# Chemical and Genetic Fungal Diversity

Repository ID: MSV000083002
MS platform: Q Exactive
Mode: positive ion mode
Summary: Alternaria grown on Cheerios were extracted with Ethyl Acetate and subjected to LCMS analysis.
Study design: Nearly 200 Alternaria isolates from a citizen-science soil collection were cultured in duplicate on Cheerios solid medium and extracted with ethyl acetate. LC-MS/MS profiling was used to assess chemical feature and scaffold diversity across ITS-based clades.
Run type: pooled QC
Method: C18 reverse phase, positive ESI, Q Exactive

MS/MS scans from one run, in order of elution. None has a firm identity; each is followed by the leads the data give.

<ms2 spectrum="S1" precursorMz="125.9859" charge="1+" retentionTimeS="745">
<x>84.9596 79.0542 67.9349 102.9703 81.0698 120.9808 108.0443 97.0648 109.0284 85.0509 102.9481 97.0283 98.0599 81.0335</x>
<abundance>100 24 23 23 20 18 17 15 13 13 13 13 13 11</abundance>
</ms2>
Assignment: No confident match or formula.

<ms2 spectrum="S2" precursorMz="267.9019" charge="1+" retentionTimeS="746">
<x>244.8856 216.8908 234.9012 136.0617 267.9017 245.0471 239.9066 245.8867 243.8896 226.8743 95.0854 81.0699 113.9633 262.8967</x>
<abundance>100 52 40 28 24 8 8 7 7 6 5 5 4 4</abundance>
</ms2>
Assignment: Likely inorganic or metal-containing ion.

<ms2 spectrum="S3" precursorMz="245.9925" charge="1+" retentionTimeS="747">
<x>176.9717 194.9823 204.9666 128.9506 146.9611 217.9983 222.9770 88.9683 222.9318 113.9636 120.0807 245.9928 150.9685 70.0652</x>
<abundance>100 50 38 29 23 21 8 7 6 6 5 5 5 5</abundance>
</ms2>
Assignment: Likely inorganic or metal-containing ion.

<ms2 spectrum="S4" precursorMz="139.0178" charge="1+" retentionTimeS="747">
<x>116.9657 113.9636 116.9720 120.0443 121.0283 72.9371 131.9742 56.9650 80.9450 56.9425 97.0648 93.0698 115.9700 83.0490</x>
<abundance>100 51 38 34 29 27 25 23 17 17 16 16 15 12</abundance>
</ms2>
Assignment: Likely inorganic or metal-containing ion.

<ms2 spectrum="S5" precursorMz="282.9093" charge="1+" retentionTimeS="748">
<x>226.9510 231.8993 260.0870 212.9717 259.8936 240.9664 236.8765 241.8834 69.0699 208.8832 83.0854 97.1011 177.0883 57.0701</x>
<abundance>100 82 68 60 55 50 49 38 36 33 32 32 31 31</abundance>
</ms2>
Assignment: Likely inorganic or metal-containing ion.

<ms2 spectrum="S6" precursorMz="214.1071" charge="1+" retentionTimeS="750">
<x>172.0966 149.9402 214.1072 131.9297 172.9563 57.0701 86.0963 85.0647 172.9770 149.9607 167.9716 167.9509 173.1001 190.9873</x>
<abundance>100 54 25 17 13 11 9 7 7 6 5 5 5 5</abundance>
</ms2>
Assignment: Likely formula C10H15NO4 ([M+H]+, ion C10H16NO4+). A better scan would help confirm this.
Fragment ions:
214.1072 precursor
172.0966 C8H14NO3+ (C2H2O lost)
86.0963 C5H12N+
85.0647 C5H9O+
57.0701 C4H9+

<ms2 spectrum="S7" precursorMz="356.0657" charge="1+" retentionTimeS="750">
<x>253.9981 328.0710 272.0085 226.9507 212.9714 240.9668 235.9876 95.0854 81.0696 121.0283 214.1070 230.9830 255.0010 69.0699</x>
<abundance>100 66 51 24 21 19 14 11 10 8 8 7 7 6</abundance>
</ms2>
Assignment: Neutral losses: CO to 328.0710. Small ions: 95.0854 C7H11+, 81.0696 C6H9+, 69.0699 C5H9+.
